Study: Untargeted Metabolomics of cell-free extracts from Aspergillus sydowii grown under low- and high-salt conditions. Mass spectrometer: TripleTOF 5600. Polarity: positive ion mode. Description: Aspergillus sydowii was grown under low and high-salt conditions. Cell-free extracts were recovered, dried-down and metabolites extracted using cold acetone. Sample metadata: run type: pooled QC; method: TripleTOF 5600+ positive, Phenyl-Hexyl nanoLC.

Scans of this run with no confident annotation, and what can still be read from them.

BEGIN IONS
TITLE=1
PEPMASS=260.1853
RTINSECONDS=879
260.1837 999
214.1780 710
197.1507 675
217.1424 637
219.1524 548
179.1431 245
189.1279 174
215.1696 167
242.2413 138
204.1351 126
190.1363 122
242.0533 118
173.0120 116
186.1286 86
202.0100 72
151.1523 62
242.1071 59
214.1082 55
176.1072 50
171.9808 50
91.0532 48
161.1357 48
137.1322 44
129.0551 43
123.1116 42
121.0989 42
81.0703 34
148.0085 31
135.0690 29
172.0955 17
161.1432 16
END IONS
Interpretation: Ion formula probably C13H26NO4+. This scan alone may not settle the call.

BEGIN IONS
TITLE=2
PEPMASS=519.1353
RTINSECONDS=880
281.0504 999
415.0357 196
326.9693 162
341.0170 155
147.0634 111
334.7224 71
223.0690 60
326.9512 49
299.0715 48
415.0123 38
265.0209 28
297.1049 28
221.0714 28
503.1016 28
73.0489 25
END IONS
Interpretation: Likely siloxane background ion.

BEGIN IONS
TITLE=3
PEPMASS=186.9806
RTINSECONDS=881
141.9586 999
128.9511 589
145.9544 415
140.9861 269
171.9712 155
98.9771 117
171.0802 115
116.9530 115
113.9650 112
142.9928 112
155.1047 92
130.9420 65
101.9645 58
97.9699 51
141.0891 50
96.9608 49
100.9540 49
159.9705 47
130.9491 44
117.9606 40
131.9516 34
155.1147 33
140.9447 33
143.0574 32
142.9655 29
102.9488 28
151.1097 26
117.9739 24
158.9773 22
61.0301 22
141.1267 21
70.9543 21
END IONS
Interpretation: Likely inorganic or metal-containing ion.
